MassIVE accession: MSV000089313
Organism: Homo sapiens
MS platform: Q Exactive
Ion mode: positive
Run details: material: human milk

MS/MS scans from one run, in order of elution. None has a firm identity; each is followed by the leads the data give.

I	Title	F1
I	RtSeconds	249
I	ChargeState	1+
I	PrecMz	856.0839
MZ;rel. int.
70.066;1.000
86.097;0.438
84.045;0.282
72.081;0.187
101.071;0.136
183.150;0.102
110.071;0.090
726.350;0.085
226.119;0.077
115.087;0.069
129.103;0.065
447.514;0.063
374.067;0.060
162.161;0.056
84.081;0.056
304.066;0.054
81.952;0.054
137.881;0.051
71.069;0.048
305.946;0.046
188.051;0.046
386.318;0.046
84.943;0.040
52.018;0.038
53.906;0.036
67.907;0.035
Small ions: 129.103 C6H13N2O+, 115.087 C5H11N2O+, 110.071 C5H8N3+, 101.071 C4H9N2O+, 86.097 C5H12N+, 84.081 C5H10N+, 84.045 C4H6NO+, 72.081 C4H10N+, 70.066 C4H8N+. Commonly read as 86.097 (leucine or isoleucine immonium), 84.045 (glutamate or glutamine fragment), 70.066 (proline immonium), though other structures fit.

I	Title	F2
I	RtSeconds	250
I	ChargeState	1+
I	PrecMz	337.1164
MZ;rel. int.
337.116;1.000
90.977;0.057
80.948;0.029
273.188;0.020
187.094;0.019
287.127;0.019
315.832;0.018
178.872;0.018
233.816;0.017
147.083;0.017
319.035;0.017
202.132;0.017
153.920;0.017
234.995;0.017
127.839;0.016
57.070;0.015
Ion formula probably C17H18N2NaO4+. This ion alone may not settle the call.

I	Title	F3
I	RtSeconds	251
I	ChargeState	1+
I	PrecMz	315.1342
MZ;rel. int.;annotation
164.071;1.000;C9H10NO2+ (*Cc1ccc(NC(=O)OC)cc1)
132.044;0.383;C8H6NO+
165.074;0.118;
60.045;0.056;C2H6NO+
133.048;0.040;
[M+H]+ of C17H18N2O4, probably COC(=O)Nc1ccc(Cc2ccc(NC(=O)OC)cc2)cc1. Likely class: Benzene and substituted derivatives.
Possible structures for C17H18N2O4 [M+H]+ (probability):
  COC(=O)Nc1ccc(Cc2ccc(NC(=O)OC)cc2)cc1 (0.74)
  not listed (0.26)

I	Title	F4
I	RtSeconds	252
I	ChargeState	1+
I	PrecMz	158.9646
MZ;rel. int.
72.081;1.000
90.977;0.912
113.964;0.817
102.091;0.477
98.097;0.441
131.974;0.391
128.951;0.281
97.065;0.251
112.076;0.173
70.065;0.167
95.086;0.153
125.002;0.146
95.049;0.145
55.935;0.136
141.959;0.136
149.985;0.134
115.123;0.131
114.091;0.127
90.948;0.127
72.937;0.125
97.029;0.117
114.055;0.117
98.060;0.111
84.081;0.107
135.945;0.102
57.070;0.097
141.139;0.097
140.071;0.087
Likely inorganic or metal-containing ion. A better scan would help confirm this.

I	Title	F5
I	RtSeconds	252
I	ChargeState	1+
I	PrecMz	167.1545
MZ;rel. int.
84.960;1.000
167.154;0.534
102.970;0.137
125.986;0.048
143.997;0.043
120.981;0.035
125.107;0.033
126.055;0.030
Ion formula probably C10H19N2+. This ion alone may not settle the call. Some main peaks are unassigned, so the spectrum may be mixed.

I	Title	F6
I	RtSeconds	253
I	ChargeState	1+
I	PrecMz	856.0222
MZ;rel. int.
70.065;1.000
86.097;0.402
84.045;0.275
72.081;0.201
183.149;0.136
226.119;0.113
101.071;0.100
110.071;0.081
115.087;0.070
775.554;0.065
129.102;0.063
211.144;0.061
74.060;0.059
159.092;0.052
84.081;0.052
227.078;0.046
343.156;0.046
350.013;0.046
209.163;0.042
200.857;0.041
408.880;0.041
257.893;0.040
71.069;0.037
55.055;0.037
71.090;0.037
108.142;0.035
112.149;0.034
Small ions: 159.092 C10H11N2+, 129.102 C6H13N2O+, 115.087 C5H11N2O+, 110.071 C5H8N3+, 101.071 C4H9N2O+, 86.097 C5H12N+, 84.081 C5H10N+, 84.045 C4H6NO+, 74.060 C3H8NO+, 72.081 C4H10N+, 70.065 C4H8N+. Commonly read as 86.097 (leucine or isoleucine immonium), 84.045 (glutamate or glutamine fragment), 70.065 (proline immonium), though other structures fit.

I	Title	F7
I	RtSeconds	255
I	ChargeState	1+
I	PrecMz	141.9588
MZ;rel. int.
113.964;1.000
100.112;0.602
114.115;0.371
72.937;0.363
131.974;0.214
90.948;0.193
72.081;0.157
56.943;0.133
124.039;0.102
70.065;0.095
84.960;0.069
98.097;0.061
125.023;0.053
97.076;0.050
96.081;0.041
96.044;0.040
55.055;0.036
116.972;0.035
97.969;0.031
Likely inorganic or metal-containing ion.

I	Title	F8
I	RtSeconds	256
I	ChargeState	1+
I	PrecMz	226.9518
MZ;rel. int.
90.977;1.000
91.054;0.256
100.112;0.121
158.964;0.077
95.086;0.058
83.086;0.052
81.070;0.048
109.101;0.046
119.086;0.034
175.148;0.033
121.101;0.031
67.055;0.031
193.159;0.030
Likely salt cluster ion: C3H3O6Na4+.

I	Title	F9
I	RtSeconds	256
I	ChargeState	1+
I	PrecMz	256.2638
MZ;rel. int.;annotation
256.264;1.000;C16H34NO+ precursor
105.070;0.115;
76.076;0.087;C3H10NO+
89.060;0.055;
57.070;0.047;C4H9+
135.102;0.041;
88.076;0.041;C4H10NO+
71.086;0.039;C5H11+
95.086;0.034;C7H11+
120.987;0.032;
135.117;0.028;C10H15+
81.034;0.028;
109.101;0.027;C8H13+
239.149;0.026;
223.134;0.025;
111.080;0.025;C7H11O+
121.101;0.024;C9H13+
107.085;0.023;C8H11+
171.986;0.022;
212.093;0.021;
Likely formula C16H33NO ([M+H]+, ion C16H34NO+).

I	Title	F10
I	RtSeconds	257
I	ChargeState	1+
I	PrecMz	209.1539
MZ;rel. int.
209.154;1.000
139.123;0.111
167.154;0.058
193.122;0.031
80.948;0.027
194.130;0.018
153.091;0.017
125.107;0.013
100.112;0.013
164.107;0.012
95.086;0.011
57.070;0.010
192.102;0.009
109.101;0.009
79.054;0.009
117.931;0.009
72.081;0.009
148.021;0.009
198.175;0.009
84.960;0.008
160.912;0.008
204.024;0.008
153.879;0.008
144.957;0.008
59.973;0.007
Ion formula probably C13H21O2+.

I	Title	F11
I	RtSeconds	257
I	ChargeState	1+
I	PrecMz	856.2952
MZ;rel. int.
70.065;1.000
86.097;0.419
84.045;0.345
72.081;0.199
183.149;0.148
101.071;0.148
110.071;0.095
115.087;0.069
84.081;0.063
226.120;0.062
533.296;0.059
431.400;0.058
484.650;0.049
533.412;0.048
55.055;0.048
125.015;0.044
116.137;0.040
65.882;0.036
Small ions: 115.087 C5H11N2O+, 110.071 C5H8N3+, 101.071 C4H9N2O+, 86.097 C5H12N+, 84.081 C5H10N+, 84.045 C4H6NO+, 72.081 C4H10N+, 70.065 C4H8N+. Commonly read as 86.097 (leucine or isoleucine immonium), 84.045 (glutamate or glutamine fragment), 70.065 (proline immonium), though other structures fit.

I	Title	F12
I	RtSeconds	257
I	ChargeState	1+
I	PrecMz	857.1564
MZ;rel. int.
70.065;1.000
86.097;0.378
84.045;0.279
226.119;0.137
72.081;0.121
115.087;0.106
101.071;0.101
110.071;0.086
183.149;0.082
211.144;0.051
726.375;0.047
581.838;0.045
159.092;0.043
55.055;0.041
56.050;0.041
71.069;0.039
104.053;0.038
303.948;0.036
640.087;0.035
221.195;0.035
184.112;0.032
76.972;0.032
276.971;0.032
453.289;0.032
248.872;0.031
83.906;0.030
Small ions: 115.087 C5H11N2O+, 110.071 C5H8N3+, 101.071 C4H9N2O+, 86.097 C5H12N+, 84.045 C4H6NO+, 72.081 C4H10N+, 70.065 C4H8N+. Commonly read as 86.097 (leucine or isoleucine immonium), 84.045 (glutamate or glutamine fragment), 70.065 (proline immonium), though other structures fit.

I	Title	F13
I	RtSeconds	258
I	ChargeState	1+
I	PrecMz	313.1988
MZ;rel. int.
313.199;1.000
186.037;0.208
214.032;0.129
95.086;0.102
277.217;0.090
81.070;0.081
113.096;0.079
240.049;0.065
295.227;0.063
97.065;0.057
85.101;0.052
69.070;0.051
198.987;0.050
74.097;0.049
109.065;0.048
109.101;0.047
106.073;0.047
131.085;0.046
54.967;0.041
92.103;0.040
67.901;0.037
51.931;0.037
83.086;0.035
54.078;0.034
Small ions: 131.085 C10H11+, 113.096 C7H13O+, 109.101 C8H13+, 109.065 C7H9O+, 97.065 C6H9O+, 95.086 C7H11+, 85.101 C6H13+, 83.086 C6H11+, 81.070 C6H9+, 74.097 C4H12N+, 69.070 C5H9+.

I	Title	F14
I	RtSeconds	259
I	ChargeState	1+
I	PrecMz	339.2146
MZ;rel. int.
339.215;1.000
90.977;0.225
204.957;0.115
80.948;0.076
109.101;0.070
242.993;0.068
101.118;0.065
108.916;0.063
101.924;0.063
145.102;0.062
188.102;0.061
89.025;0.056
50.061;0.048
Ion formula probably C17H32NaO5+. This ion alone may not settle the call.

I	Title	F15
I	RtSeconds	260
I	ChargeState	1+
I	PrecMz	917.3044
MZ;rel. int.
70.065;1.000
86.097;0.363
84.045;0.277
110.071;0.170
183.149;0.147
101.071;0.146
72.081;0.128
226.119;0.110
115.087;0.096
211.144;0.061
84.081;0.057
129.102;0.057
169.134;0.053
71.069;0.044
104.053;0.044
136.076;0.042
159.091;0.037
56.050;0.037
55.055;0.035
Small ions: 169.134 C9H17N2O+, 129.102 C6H13N2O+, 115.087 C5H11N2O+, 110.071 C5H8N3+, 101.071 C4H9N2O+, 86.097 C5H12N+, 84.081 C5H10N+, 84.045 C4H6NO+, 72.081 C4H10N+, 70.065 C4H8N+. Commonly read as 110.071 (histidine immonium), 86.097 (leucine or isoleucine immonium), 84.045 (glutamate or glutamine fragment), though other structures fit.

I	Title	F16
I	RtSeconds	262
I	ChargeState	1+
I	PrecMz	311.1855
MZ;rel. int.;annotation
209.117;1.000;C12H17O3+
237.112;0.880;C13H17O4+
255.123;0.194;C13H19O5+
57.070;0.181;C4H9+
210.120;0.141;
238.115;0.140;
153.055;0.082;C8H9O3+
311.185;0.063;C17H27O5+ precursor
181.049;0.059;C9H9O4+
156.077;0.057;
83.049;0.056;C5H7O+
293.212;0.055;
293.175;0.046;C17H25O4+
214.032;0.045;
145.101;0.042;C11H13+
191.107;0.040;C12H15O2+
149.023;0.040;
156.011;0.036;
97.065;0.033;
186.037;0.033;
95.086;0.032;
81.070;0.032;
135.116;0.031;
256.127;0.030;
Likely formula C17H26O5 ([M+H]+, ion C17H27O5+).

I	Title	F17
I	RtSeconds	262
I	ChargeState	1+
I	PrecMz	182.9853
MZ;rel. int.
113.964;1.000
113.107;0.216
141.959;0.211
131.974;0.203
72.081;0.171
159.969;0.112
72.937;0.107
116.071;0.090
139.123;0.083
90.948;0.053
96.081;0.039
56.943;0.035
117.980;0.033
Likely inorganic or metal-containing ion.

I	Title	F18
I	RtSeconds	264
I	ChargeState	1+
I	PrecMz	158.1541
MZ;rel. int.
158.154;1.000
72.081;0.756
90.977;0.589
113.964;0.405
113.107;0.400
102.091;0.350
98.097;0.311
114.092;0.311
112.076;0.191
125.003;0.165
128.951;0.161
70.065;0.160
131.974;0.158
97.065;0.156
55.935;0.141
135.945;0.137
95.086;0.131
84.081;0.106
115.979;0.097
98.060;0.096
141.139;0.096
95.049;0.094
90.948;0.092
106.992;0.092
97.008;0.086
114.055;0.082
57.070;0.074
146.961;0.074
Likely formula C9H19NO ([M+H]+, ion C9H20NO+).

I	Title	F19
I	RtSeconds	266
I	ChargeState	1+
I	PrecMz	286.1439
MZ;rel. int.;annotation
201.055;1.000;C12H9O3+
286.144;0.754;C17H20NO3+ precursor
135.044;0.156;C8H7O2+
202.058;0.155;
112.076;0.072;C6H10NO+
95.085;0.056;C7H11+
82.945;0.052;
181.179;0.052;
204.760;0.050;
112.895;0.049;
111.117;0.049;C8H15+
80.948;0.047;
176.878;0.046;
251.142;0.045;
248.851;0.043;
52.010;0.037;
Composition C17H20NO3+; not identified further. Likely class: Benzodioxoles. A better scan would help confirm this.
